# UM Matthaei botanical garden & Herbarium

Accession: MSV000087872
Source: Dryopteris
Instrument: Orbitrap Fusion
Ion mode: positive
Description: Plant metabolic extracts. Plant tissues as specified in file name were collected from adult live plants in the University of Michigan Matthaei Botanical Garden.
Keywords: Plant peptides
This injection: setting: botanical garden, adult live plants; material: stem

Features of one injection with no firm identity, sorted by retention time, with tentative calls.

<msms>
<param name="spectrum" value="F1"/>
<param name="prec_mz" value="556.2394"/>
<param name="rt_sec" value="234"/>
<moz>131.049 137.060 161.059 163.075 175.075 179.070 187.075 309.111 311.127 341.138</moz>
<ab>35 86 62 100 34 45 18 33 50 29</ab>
<ann>"C9H7O+" "C8H9O2+" "C10H9O2+" "C10H11O2+" "C11H11O2+" "C10H11O3+" "C12H11O2+" "" "" ""</ann>
</msms>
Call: Tentatively COc1cc(C(OC2OC(CO)C(O)C(O)C2O)C(CO)Oc2ccc(C=CCO)cc2OC)ccc1O or a related isomer (C26H34O12, [M+NH4]+).
Candidates for C26H34O12 [M+NH4]+, with the chance of each: 0.30 Citrusin A, COc1cc(C=CCO)ccc1OC(CO)C(O)c1ccc(OC2OC(CO)C(O)C(O)C2O)c(OC)c1 | 0.13 COc1ccc(C(OC2OC(CO)C(O)C(O)C2O)C(CO)Oc2ccc(C=CCO)cc2OC)cc1O | 0.11 COc1cc(C(OC2OC(CO)C(O)C(O)C2O)C(CO)Oc2ccc(C=CCO)cc2OC)ccc1O | 0.07 COc1cc(C(O)C(CO)Oc2ccc(C=CCOC3OC(CO)C(O)C(O)C3O)cc2OC)ccc1O | 0.07 COc1cc(C(O)C(COC2OC(CO)C(O)C(O)C2O)Oc2ccc(C=CCO)cc2OC)ccc1O | 0.32 something else

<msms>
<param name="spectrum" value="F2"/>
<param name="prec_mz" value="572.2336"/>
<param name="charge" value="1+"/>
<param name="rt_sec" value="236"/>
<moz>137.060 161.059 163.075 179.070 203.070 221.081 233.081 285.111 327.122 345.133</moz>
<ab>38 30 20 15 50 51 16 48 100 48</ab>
<ann>"C8H9O2+" "C10H9O2+" "C10H11O2+" "C10H11O3+" "C12H11O3+" "C12H13O4+" "C13H13O4+" "C17H17O4+" "" "C19H21O6+"</ann>
</msms>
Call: Ion C26H38NO13+, likely [M+NH4]+ of C26H34O13; structure open.

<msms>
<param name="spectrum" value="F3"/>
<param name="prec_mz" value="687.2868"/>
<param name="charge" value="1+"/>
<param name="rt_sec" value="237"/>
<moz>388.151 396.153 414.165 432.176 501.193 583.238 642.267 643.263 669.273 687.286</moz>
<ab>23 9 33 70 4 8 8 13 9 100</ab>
<ann>"C21H24O7+•" "" "" "C23H28O8+•" "" "C28H39O13+" "" "C30H43O15+ (loss of C2H4O)" "C32H45O15+ (loss of H2O)" "C32H47O16+ (precursor)"</ann>
</msms>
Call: Best ion formula, uncertain: C32H47O16+. Another ion of the same compound would help confirm this.

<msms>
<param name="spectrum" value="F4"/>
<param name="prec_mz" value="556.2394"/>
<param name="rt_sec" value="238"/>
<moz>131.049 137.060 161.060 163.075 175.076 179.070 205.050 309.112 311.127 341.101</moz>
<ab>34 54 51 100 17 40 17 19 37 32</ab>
<ann>"C9H7O+" "C8H9O2+" "C10H9O2+" "C10H11O2+" "C11H11O2+" "C10H11O3+" "C11H9O4+" "" "" ""</ann>
</msms>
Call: Tentatively COc1cc(C(OC2OC(CO)C(O)C(O)C2O)C(CO)Oc2ccc(C=CCO)cc2OC)ccc1O or a related isomer (C26H34O12, [M+NH4]+).
Candidates for C26H34O12 [M+NH4]+, with the chance of each: 0.30 Citrusin A, COc1cc(C=CCO)ccc1OC(CO)C(O)c1ccc(OC2OC(CO)C(O)C(O)C2O)c(OC)c1 | 0.13 COc1ccc(C(OC2OC(CO)C(O)C(O)C2O)C(CO)Oc2ccc(C=CCO)cc2OC)cc1O | 0.11 COc1cc(C(OC2OC(CO)C(O)C(O)C2O)C(CO)Oc2ccc(C=CCO)cc2OC)ccc1O | 0.07 COc1cc(C(O)C(CO)Oc2ccc(C=CCOC3OC(CO)C(O)C(O)C3O)cc2OC)ccc1O | 0.07 COc1cc(C(O)C(COC2OC(CO)C(O)C(O)C2O)Oc2ccc(C=CCO)cc2OC)ccc1O | 0.32 something else

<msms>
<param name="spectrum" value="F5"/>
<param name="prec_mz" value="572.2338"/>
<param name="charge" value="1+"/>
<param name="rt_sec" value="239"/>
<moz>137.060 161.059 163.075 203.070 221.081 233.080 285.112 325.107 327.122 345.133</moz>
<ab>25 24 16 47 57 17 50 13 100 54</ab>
<ann>"C8H9O2+" "C10H9O2+" "C10H11O2+" "C12H11O3+" "C12H13O4+" "C13H13O4+" "C17H17O4+" "" "" "C19H21O6+"</ann>
</msms>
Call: Ion C26H38NO13+, likely [M+NH4]+ of C26H34O13; structure open.

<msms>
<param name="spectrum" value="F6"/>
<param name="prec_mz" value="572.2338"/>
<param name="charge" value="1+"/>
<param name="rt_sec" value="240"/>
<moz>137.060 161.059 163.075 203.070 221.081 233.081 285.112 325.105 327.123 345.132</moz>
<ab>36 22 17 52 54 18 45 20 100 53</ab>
<ann>"C8H9O2+" "C10H9O2+" "C10H11O2+" "C12H11O3+" "C12H13O4+" "C13H13O4+" "C17H17O4+" "" "" "C19H21O6+"</ann>
</msms>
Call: Ion C26H38NO13+, likely [M+NH4]+ of C26H34O13; structure open.

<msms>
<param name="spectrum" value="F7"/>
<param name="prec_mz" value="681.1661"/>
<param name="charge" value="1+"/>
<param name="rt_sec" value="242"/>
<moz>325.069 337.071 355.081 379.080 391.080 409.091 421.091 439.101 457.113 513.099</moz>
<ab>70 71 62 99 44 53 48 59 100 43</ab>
<ann>"C18H13O6+" "C19H13O6+" "C19H15O7+" "C21H15O7+" "C22H15O7+" "C22H17O8+" "C23H17O8+" "C23H19O9+" "C23H21O10+" ""</ann>
</msms>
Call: Tentatively O=C(O)CC(=O)OC1C(CO)OC(c2c(O)c(C3OC(CO)C(O)C(O)C3O)c3oc(-c4ccc(O)cc4)cc(=O)c3c2O)C(O)C1O or a related isomer (C30H32O18, [M+H]+).
Candidates for C30H32O18 [M+H]+, with the chance of each: 0.05 O=C(O)CC(=O)OCC1OC(c2c(O)c(C3OC(CO)C(O)C(O)C3O)c3oc(-c4ccc(O)cc4)cc(=O)c3c2O)C(O)C(O)C1O (in silico) | 0.04 O=C(O)CC(=O)OCC1OC(c2c(O)c(C3OC(CO)C(O)C(O)C3O)c(O)c3c(=O)cc(-c4ccc(O)cc4)oc23)C(O)C(O)C1O (in silico) | 0.03 O=C(O)CC(=O)OC1C(CO)OC(c2c(O)c(C3OC(CO)C(O)C(O)C3O)c3oc(-c4ccc(O)cc4)cc(=O)c3c2O)C(O)C1O | 0.88 something else

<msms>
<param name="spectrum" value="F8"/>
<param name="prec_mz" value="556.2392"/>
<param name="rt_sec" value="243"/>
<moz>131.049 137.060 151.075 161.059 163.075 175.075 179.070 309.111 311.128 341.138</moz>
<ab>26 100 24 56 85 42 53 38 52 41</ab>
<ann>"C9H7O+" "C8H9O2+" "C9H11O2+" "C10H9O2+" "C10H11O2+" "C11H11O2+" "C10H11O3+" "" "" ""</ann>
</msms>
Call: Tentatively COc1cc(C(OC2OC(CO)C(O)C(O)C2O)C(CO)Oc2ccc(C=CCO)cc2OC)ccc1O or a related isomer (C26H34O12, [M+NH4]+).
Candidates for C26H34O12 [M+NH4]+, with the chance of each: 0.30 Citrusin A, COc1cc(C=CCO)ccc1OC(CO)C(O)c1ccc(OC2OC(CO)C(O)C(O)C2O)c(OC)c1 | 0.13 COc1ccc(C(OC2OC(CO)C(O)C(O)C2O)C(CO)Oc2ccc(C=CCO)cc2OC)cc1O | 0.11 COc1cc(C(OC2OC(CO)C(O)C(O)C2O)C(CO)Oc2ccc(C=CCO)cc2OC)ccc1O | 0.07 COc1cc(C(O)C(CO)Oc2ccc(C=CCOC3OC(CO)C(O)C(O)C3O)cc2OC)ccc1O | 0.07 COc1cc(C(O)C(COC2OC(CO)C(O)C(O)C2O)Oc2ccc(C=CCO)cc2OC)ccc1O | 0.32 something else

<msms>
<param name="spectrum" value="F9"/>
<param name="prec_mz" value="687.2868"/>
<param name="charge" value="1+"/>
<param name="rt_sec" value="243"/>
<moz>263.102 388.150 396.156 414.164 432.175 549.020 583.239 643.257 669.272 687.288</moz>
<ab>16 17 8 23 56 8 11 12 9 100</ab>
<ann>"" "C19H25NaO7+•" "" "" "C21H29NaO8+•" "" "" "C28H44NaO15+ (loss of C2H4O)" "C30H46NaO15+ (loss of H2O)" "C30H48NaO16+ (precursor)"</ann>
</msms>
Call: Ion C30H48NaO16+, likely [M+Na]+ of C30H48O16; structure open. Another ion of the same compound would help confirm this.

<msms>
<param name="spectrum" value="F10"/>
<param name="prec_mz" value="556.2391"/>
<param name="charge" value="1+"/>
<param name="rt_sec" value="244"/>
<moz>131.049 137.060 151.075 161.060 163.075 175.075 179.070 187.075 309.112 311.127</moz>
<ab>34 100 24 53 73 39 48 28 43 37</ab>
<ann>"C9H7O+" "C8H9O2+" "C9H11O2+" "C10H9O2+" "C10H11O2+" "C11H11O2+" "C10H11O3+" "C12H11O2+" "" ""</ann>
</msms>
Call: Tentatively COc1cc(C(OC2OC(CO)C(O)C(O)C2O)C(CO)Oc2ccc(C=CCO)cc2OC)ccc1O or a related isomer (C26H34O12, [M+NH4]+).
Candidates for C26H34O12 [M+NH4]+, with the chance of each: 0.30 Citrusin A, COc1cc(C=CCO)ccc1OC(CO)C(O)c1ccc(OC2OC(CO)C(O)C(O)C2O)c(OC)c1 | 0.13 COc1ccc(C(OC2OC(CO)C(O)C(O)C2O)C(CO)Oc2ccc(C=CCO)cc2OC)cc1O | 0.11 COc1cc(C(OC2OC(CO)C(O)C(O)C2O)C(CO)Oc2ccc(C=CCO)cc2OC)ccc1O | 0.07 COc1cc(C(O)C(CO)Oc2ccc(C=CCOC3OC(CO)C(O)C(O)C3O)cc2OC)ccc1O | 0.07 COc1cc(C(O)C(COC2OC(CO)C(O)C(O)C2O)Oc2ccc(C=CCO)cc2OC)ccc1O | 0.32 something else

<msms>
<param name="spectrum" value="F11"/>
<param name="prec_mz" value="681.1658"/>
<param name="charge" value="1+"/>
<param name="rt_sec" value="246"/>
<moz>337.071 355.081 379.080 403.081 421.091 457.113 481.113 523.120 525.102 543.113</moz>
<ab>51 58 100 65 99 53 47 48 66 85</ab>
<ann>"C19H13O6+" "C19H15O7+" "C21H15O7+" "" "C23H17O8+" "C23H21O10+" "C25H21O10+" "" "" "C26H23O13+"</ann>
</msms>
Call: Tentatively O=C(O)CC(=O)OC1C(CO)OC(c2c(O)c(C3OC(CO)C(O)C(O)C3O)c3oc(-c4ccc(O)cc4)cc(=O)c3c2O)C(O)C1O or a related isomer (C30H32O18, [M+H]+).
Candidates for C30H32O18 [M+H]+, with the chance of each: 0.05 O=C(O)CC(=O)OCC1OC(c2c(O)c(C3OC(CO)C(O)C(O)C3O)c3oc(-c4ccc(O)cc4)cc(=O)c3c2O)C(O)C(O)C1O (in silico) | 0.04 O=C(O)CC(=O)OCC1OC(c2c(O)c(C3OC(CO)C(O)C(O)C3O)c(O)c3c(=O)cc(-c4ccc(O)cc4)oc23)C(O)C(O)C1O (in silico) | 0.03 O=C(O)CC(=O)OC1C(CO)OC(c2c(O)c(C3OC(CO)C(O)C(O)C3O)c3oc(-c4ccc(O)cc4)cc(=O)c3c2O)C(O)C1O | 0.88 something else

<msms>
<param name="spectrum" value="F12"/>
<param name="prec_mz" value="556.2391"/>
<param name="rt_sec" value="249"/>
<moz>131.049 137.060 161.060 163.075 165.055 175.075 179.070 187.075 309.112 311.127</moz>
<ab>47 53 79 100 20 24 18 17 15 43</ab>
<ann>"C9H7O+" "C8H9O2+" "C10H9O2+" "C10H11O2+" "C9H9O3+" "C11H11O2+" "C10H11O3+" "C12H11O2+" "" ""</ann>
</msms>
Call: Tentatively COc1cc(C(OC2OC(CO)C(O)C(O)C2O)C(CO)Oc2ccc(C=CCO)cc2OC)ccc1O or a related isomer (C26H34O12, [M+NH4]+).
Candidates for C26H34O12 [M+NH4]+, with the chance of each: 0.30 Citrusin A, COc1cc(C=CCO)ccc1OC(CO)C(O)c1ccc(OC2OC(CO)C(O)C(O)C2O)c(OC)c1 | 0.13 COc1ccc(C(OC2OC(CO)C(O)C(O)C2O)C(CO)Oc2ccc(C=CCO)cc2OC)cc1O | 0.11 COc1cc(C(OC2OC(CO)C(O)C(O)C2O)C(CO)Oc2ccc(C=CCO)cc2OC)ccc1O | 0.07 COc1cc(C(O)C(CO)Oc2ccc(C=CCOC3OC(CO)C(O)C(O)C3O)cc2OC)ccc1O | 0.07 COc1cc(C(O)C(COC2OC(CO)C(O)C(O)C2O)Oc2ccc(C=CCO)cc2OC)ccc1O | 0.32 something else

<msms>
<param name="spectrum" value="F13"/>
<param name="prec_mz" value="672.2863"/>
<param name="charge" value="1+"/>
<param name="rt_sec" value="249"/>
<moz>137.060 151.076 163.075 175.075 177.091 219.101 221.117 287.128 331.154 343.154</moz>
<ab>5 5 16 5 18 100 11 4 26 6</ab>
<ann>"C8H9O2+" "C9H11O2+" "C10H11O2+" "C11H11O2+" "C11H13O2+" "C13H15O3+" "C13H17O3+" "C17H19O4+" "C19H23O5+" "C20H23O5+"</ann>
</msms>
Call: Tentatively COc1cc(C2c3cc(OC4OC(CO)C(O)C(O)C4O)c(OC)cc3CC(CO)C2COC2OCC(O)C(O)C2O)ccc1O or a related isomer (C31H42O15, [M+NH4]+).
Candidates for C31H42O15 [M+NH4]+, with the chance of each: 0.30 COc1cc(C2c3cc(O)c(OC)cc3CC(CO)C2COC2OC(CO)C(O)C(O)C2OC2OCC(O)(CO)C2O)ccc1O | 0.06 COc1cc(C2c3cc(O)c(OC)cc3CC(CO)C2COC2OC(CO)C(O)C2OC2OC(CO)C(O)C(O)C2O)ccc1O (in silico) | 0.04 COc1cc(C2c3cc(OC4OC(CO)C(O)C(O)C4O)c(OC)cc3CC(CO)C2COC2OCC(O)C(O)C2O)ccc1O | 0.60 something else

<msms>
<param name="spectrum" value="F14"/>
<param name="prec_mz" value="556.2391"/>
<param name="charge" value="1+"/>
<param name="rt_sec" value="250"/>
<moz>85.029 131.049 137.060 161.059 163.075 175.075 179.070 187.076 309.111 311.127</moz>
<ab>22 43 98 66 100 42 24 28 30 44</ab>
<ann>"C4H5O2+" "C9H7O+" "C8H9O2+" "C10H9O2+" "C10H11O2+" "C11H11O2+" "C10H11O3+" "C12H11O2+" "" ""</ann>
</msms>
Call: Tentatively COc1cc(C(OC2OC(CO)C(O)C(O)C2O)C(CO)Oc2ccc(C=CCO)cc2OC)ccc1O or a related isomer (C26H34O12, [M+NH4]+).
Candidates for C26H34O12 [M+NH4]+, with the chance of each: 0.30 Citrusin A, COc1cc(C=CCO)ccc1OC(CO)C(O)c1ccc(OC2OC(CO)C(O)C(O)C2O)c(OC)c1 | 0.13 COc1ccc(C(OC2OC(CO)C(O)C(O)C2O)C(CO)Oc2ccc(C=CCO)cc2OC)cc1O | 0.11 COc1cc(C(OC2OC(CO)C(O)C(O)C2O)C(CO)Oc2ccc(C=CCO)cc2OC)ccc1O | 0.07 COc1cc(C(O)C(CO)Oc2ccc(C=CCOC3OC(CO)C(O)C(O)C3O)cc2OC)ccc1O | 0.07 COc1cc(C(O)C(COC2OC(CO)C(O)C(O)C2O)Oc2ccc(C=CCO)cc2OC)ccc1O | 0.32 something else

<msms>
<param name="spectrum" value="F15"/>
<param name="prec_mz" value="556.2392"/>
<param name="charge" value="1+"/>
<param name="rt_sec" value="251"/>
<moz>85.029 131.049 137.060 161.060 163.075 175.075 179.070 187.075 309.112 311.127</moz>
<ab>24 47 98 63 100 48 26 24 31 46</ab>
<ann>"C4H5O2+" "C9H7O+" "C8H9O2+" "C10H9O2+" "C10H11O2+" "C11H11O2+" "C10H11O3+" "C12H11O2+" "" ""</ann>
</msms>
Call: Tentatively COc1cc(C(OC2OC(CO)C(O)C(O)C2O)C(CO)Oc2ccc(C=CCO)cc2OC)ccc1O or a related isomer (C26H34O12, [M+NH4]+).
Candidates for C26H34O12 [M+NH4]+, with the chance of each: 0.30 Citrusin A, COc1cc(C=CCO)ccc1OC(CO)C(O)c1ccc(OC2OC(CO)C(O)C(O)C2O)c(OC)c1 | 0.13 COc1ccc(C(OC2OC(CO)C(O)C(O)C2O)C(CO)Oc2ccc(C=CCO)cc2OC)cc1O | 0.11 COc1cc(C(OC2OC(CO)C(O)C(O)C2O)C(CO)Oc2ccc(C=CCO)cc2OC)ccc1O | 0.07 COc1cc(C(O)C(CO)Oc2ccc(C=CCOC3OC(CO)C(O)C(O)C3O)cc2OC)ccc1O | 0.07 COc1cc(C(O)C(COC2OC(CO)C(O)C(O)C2O)Oc2ccc(C=CCO)cc2OC)ccc1O | 0.32 something else

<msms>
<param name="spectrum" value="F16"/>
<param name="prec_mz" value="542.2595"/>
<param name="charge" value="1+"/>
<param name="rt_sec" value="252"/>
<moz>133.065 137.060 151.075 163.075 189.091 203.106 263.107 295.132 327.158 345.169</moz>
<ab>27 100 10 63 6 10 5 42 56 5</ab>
<ann>"C9H9O+" "C8H9O2+" "C9H11O2+" "C10H11O2+" "C12H13O2+" "C13H15O2+" "C18H15O2+" "C19H19O3+" "" "C20H25O5+"</ann>
</msms>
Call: Tentatively Secoisolariciresinol monoglucoside, COc1cc(CC(CO)C(COC2OC(CO)C(O)C(O)C2O)Cc2ccc(O)c(OC)c2)ccc1O or a related isomer (C26H36O11, [M+NH4]+). Likely class: Lignan glycosides.
Candidates for C26H36O11 [M+NH4]+, with the chance of each: 0.41 Secoisolariciresinol monoglucoside, COc1cc(CC(CO)C(COC2OC(CO)C(O)C(O)C2O)Cc2ccc(O)c(OC)c2)ccc1O | 0.11 COc1cc(CC(CO)C(CO)Cc2ccc(OC3OC(CO)C(O)C(O)C3O)c(OC)c2)ccc1O | 0.48 something else

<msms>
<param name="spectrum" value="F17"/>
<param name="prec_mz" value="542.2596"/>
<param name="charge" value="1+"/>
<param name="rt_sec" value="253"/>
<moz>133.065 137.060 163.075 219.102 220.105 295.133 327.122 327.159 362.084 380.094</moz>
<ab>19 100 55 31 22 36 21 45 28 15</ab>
<ann>"C9H9O+" "C8H9O2+" "C10H11O2+" "C13H15O3+" "" "C19H19O3+" "" "" "C14H18O11+•" ""</ann>
</msms>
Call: Tentatively Secoisolariciresinol monoglucoside, COc1cc(CC(CO)C(COC2OC(CO)C(O)C(O)C2O)Cc2ccc(O)c(OC)c2)ccc1O or a related isomer (C26H36O11, [M+NH4]+). Likely class: Lignan glycosides.
Candidates for C26H36O11 [M+NH4]+, with the chance of each: 0.41 Secoisolariciresinol monoglucoside, COc1cc(CC(CO)C(COC2OC(CO)C(O)C(O)C2O)Cc2ccc(O)c(OC)c2)ccc1O | 0.11 COc1cc(CC(CO)C(CO)Cc2ccc(OC3OC(CO)C(O)C(O)C3O)c(OC)c2)ccc1O | 0.48 something else

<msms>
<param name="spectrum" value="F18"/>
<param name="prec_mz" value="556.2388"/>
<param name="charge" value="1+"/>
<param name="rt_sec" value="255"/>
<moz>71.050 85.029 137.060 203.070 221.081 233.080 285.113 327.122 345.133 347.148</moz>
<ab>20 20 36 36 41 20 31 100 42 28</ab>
<ann>"C4H7O+" "C4H5O2+" "C8H9O2+" "C12H11O3+" "C12H13O4+" "C13H13O4+" "C17H17O4+" "" "C19H21O6+" "C19H23O6+"</ann>
</msms>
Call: Ion C26H38NO12+, likely [M+NH4]+ of C26H34O12; structure open.

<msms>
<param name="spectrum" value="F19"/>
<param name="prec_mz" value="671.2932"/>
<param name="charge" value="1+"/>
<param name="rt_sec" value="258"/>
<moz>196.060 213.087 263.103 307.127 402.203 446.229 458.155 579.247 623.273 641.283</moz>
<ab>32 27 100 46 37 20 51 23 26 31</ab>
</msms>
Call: The ion is C32H47O15+. A better scan would help confirm this. Much of the strong signal is not assigned to this ion.

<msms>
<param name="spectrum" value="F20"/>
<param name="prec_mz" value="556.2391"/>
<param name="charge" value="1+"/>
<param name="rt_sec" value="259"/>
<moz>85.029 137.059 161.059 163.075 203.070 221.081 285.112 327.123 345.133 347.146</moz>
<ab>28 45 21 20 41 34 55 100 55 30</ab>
<ann>"C4H5O2+" "C8H9O2+" "C10H9O2+" "C10H11O2+" "C12H11O3+" "C12H13O4+" "C17H17O4+" "" "C19H21O6+" ""</ann>
</msms>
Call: Ion C26H38NO12+, likely [M+NH4]+ of C26H34O12; structure open.

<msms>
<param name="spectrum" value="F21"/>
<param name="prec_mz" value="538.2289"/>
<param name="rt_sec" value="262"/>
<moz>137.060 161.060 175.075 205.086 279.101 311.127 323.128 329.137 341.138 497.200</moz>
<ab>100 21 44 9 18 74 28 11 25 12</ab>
<ann>"C8H9O2+" "C10H9O2+" "C11H11O2+" "C12H13O3+" "C18H15O3+" "C19H19O4+" "" "C19H21O5+" "C20H21O5+" "C24H33O11+ (loss of C2H3N)"</ann>
</msms>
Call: Tentatively COc1cc(C2Oc3c(OC)cc(C=CCO)cc3C2COC2OC(CO)C(O)C(O)C2O)ccc1O or a related isomer (C26H32O11, [M+NH4]+). Likely class: 2-arylbenzofuran flavonoids.
Candidates for C26H32O11 [M+NH4]+, with the chance of each: 0.30 Dehydrodiconiferyl alcohol 4-O-beta-D-glucopyranoside, COc1cc(C2Oc3c(OC)cc(C=CCO)cc3C2CO)ccc1OC1OC(CO)C(O)C(O)C1O | 0.05 COc1cc(C2Oc3c(OC)cc(C=CCO)cc3C2COC2OC(CO)C(O)C(O)C2O)ccc1O | 0.05 COc1cc(C2Oc3c(OC)cc(C=CCOC4OC(CO)C(O)C(O)C4O)cc3C2CO)ccc1O | 0.60 something else

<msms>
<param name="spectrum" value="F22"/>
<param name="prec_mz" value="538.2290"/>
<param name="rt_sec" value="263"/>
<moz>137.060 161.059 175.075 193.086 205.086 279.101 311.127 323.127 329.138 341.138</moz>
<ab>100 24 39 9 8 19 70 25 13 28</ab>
<ann>"C8H9O2+" "C10H9O2+" "C11H11O2+" "C11H13O3+" "C12H13O3+" "C18H15O3+" "C19H19O4+" "" "C19H21O5+" "C20H21O5+"</ann>
</msms>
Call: Tentatively COc1cc(C2Oc3c(OC)cc(C=CCO)cc3C2COC2OC(CO)C(O)C(O)C2O)ccc1O or a related isomer (C26H32O11, [M+NH4]+). Likely class: 2-arylbenzofuran flavonoids.
Candidates for C26H32O11 [M+NH4]+, with the chance of each: 0.30 Dehydrodiconiferyl alcohol 4-O-beta-D-glucopyranoside, COc1cc(C2Oc3c(OC)cc(C=CCO)cc3C2CO)ccc1OC1OC(CO)C(O)C(O)C1O | 0.05 COc1cc(C2Oc3c(OC)cc(C=CCO)cc3C2COC2OC(CO)C(O)C(O)C2O)ccc1O | 0.05 COc1cc(C2Oc3c(OC)cc(C=CCOC4OC(CO)C(O)C(O)C4O)cc3C2CO)ccc1O | 0.60 something else

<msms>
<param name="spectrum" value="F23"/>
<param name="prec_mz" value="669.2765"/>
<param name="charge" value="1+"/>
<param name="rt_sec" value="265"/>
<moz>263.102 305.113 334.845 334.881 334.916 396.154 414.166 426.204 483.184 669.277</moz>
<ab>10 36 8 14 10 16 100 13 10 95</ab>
<ann>"" "" "" "" "" "" "C23H26O7+•" "C25H30O6+•" "" "C32H45O15+ (precursor)"</ann>
</msms>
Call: The ion is C32H45O15+. A better scan would help confirm this.

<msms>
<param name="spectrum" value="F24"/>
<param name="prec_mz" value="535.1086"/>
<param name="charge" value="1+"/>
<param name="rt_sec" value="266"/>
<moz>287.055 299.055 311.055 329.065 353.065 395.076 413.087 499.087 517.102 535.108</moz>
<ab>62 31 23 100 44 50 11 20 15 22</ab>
<ann>"C15H11O6+" "C16H11O6+" "C17H11O6+" "C17H13O7+" "C19H13O7+" "C21H15O8+" "C21H17O9+" "C24H19O12+ (loss of 2 H2O)" "" "C24H23O14+ (precursor)"</ann>
</msms>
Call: Tentatively O=C(O)CC(=O)OCC1OC(c2c(O)cc3oc(-c4ccc(O)c(O)c4)cc(=O)c3c2O)C(O)C(O)C1O (C24H22O14, [M+H]+). Likely class: Flavonoids.
Candidates for C24H22O14 [M+H]+, with the chance of each: 0.53 O=C(O)CC(=O)OCC1OC(c2c(O)cc3oc(-c4ccc(O)c(O)c4)cc(=O)c3c2O)C(O)C(O)C1O | 0.47 something else

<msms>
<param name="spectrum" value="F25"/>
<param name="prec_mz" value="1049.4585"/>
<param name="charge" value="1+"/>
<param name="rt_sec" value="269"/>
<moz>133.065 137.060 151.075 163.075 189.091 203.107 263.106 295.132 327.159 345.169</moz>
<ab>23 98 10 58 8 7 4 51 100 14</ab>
<ann>"C9H9O+" "C8H9O2+" "C9H11O2+" "C10H11O2+" "C12H13O2+" "C13H15O2+" "" "C19H19O3+" "C20H23O4+" "C20H25O5+"</ann>
</msms>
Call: Best ion formula, uncertain: C52H73O22+.
Candidates for C26H36O11 [2M+H]+, with the chance of each: 0.30 Secoisolariciresinol monoglucoside, COc1cc(CC(CO)C(COC2OC(CO)C(O)C(O)C2O)Cc2ccc(O)c(OC)c2)ccc1O | 0.03 COc1cc(CC(CO)C(CO)Cc2ccc(OC3OC(CO)C(O)C(O)C3O)c(OC)c2)ccc1O | 0.67 something else

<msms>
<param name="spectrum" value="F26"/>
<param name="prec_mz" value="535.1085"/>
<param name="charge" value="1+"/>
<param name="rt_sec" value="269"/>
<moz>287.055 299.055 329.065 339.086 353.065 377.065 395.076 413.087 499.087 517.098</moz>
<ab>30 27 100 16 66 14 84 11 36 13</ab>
<ann>"C15H11O6+" "C16H11O6+" "C17H13O7+" "C19H15O6+" "C19H13O7+" "C21H13O7+" "C21H15O8+" "C21H17O9+" "C24H19O12+ (loss of 2 H2O)" "C24H21O13+ (loss of H2O)"</ann>
</msms>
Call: Tentatively O=C(O)CC(=O)OCC1OC(c2c(O)cc3oc(-c4ccc(O)c(O)c4)cc(=O)c3c2O)C(O)C(O)C1O (C24H22O14, [M+H]+). Likely class: Flavonoids.
Candidates for C24H22O14 [M+H]+, with the chance of each: 0.54 O=C(O)CC(=O)OCC1OC(c2c(O)cc3oc(-c4ccc(O)c(O)c4)cc(=O)c3c2O)C(O)C(O)C1O | 0.46 something else

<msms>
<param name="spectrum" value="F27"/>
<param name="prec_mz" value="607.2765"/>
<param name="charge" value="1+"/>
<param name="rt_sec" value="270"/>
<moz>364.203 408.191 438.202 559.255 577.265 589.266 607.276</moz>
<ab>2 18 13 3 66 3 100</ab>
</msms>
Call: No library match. Formula candidates: C31H43O12+ (91% of fragment height). The first would be C31H42O12 as [M+H]+. Assuming C31H43O12+: assigned ions: 589.266 C31H41O11+, 577.265 C30H41O11+, 559.255 C30H39O10+. Neutral losses: CH2O to 577.265.

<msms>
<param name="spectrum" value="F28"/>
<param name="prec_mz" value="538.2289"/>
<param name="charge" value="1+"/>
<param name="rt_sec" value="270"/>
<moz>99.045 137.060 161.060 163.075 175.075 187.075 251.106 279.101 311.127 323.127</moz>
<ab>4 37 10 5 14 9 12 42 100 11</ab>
<ann>"" "C8H9O2+" "C10H9O2+" "C10H11O2+" "C11H11O2+" "C12H11O2+" "C17H15O2+" "C18H15O3+" "C19H19O4+" ""</ann>
</msms>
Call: Tentatively Dehydrodiconiferyl alcohol 4-O-beta-D-glucopyranoside, COc1cc(C2Oc3c(OC)cc(C=CCO)cc3C2CO)ccc1OC1OC(CO)C(O)C(O)C1O or a related isomer (C26H32O11, [M+NH4]+). Likely class: 2-arylbenzofuran flavonoids.
Candidates for C26H32O11 [M+NH4]+, with the chance of each: 0.64 Dehydrodiconiferyl alcohol 4-O-beta-D-glucopyranoside, COc1cc(C2Oc3c(OC)cc(C=CCO)cc3C2CO)ccc1OC1OC(CO)C(O)C(O)C1O | 0.22 COc1cc(C2Oc3c(OC)cc(C=CCOC4OC(CO)C(O)C(O)C4O)cc3C2CO)ccc1O | 0.14 something else

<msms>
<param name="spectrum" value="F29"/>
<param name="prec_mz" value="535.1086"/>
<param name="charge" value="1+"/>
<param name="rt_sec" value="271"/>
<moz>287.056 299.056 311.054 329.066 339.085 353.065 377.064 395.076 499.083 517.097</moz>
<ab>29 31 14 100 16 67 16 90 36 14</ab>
<ann>"C15H11O6+" "C16H11O6+" "C17H11O6+" "C17H13O7+" "C19H15O6+" "C19H13O7+" "" "C21H15O8+" "" "C24H21O13+ (loss of H2O)"</ann>
</msms>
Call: Tentatively O=C(O)CC(=O)OCC1OC(c2c(O)cc3oc(-c4ccc(O)c(O)c4)cc(=O)c3c2O)C(O)C(O)C1O (C24H22O14, [M+H]+). Likely class: Flavonoids.
Candidates for C24H22O14 [M+H]+, with the chance of each: 0.54 O=C(O)CC(=O)OCC1OC(c2c(O)cc3oc(-c4ccc(O)c(O)c4)cc(=O)c3c2O)C(O)C(O)C1O | 0.46 something else

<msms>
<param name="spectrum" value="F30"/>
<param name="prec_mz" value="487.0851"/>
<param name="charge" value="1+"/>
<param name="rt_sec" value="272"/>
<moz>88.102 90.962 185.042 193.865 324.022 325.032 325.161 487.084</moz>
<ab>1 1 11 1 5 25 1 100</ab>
<ann>"" "" "C6H10NaO5+" "" "" "C15H10NaO7+" "" "C21H20NaO12+ (precursor)"</ann>
</msms>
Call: Tentatively Hyperoside, O=c1c(OC2OC(CO)C(O)C(O)C2O)c(-c2ccc(O)c(O)c2)oc2cc(O)cc(O)c12 or a related isomer (C21H20O12, [M+Na]+). Likely class: Flavonoids.
Candidates for C21H20O12 [M+Na]+, with the chance of each: 0.64 Hyperoside, O=c1c(OC2OC(CO)C(O)C(O)C2O)c(-c2ccc(O)c(O)c2)oc2cc(O)cc(O)c12 | 0.08 Isoquercitroside, O=c1c(OC2OC(C(O)CO)C(O)C2O)c(-c2ccc(O)c(O)c2)oc2cc(O)cc(O)c12 | 0.28 something else

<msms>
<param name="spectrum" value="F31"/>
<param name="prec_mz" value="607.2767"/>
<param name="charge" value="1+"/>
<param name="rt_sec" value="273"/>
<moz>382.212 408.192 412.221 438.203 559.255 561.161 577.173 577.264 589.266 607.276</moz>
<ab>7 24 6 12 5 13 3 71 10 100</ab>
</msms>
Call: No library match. Formula candidates: C32H39N4O8+ (75% of fragment height). Neutral losses: H2O to 589.266.

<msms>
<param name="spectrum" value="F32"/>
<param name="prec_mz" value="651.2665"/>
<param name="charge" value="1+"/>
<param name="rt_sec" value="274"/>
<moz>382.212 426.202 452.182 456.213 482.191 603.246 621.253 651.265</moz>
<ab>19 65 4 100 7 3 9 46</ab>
<ann>"C22H28N3O3+" "C23H28N3O5+" "" "C24H30N3O6+" "C25H28N3O7+" "" "C32H37N4O9+ (loss of CH2O)" "C33H39N4O10+ (precursor)"</ann>
</msms>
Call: Best ion formula, uncertain: C33H39N4O10+. A better scan would help confirm this.

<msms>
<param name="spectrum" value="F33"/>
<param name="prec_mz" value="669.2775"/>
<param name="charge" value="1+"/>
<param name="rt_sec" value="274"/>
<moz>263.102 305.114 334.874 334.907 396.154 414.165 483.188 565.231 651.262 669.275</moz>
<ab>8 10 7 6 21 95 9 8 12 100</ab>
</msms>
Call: Best ion formula, uncertain: C32H45O15+. A better scan would help confirm this.

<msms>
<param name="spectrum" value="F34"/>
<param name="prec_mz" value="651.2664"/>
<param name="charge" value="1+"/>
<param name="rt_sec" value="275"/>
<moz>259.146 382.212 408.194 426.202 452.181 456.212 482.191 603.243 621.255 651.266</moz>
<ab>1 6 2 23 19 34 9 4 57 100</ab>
<ann>"" "C22H28N3O3+" "" "C23H28N3O5+" "C24H26N3O6+" "C24H30N3O6+" "C25H28N3O7+" "C32H35N4O8+ (loss of CH4O2)" "C32H37N4O9+ (loss of CH2O)" "C33H39N4O10+ (precursor)"</ann>
</msms>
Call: Best ion formula, uncertain: C33H39N4O10+. A better scan would help confirm this.
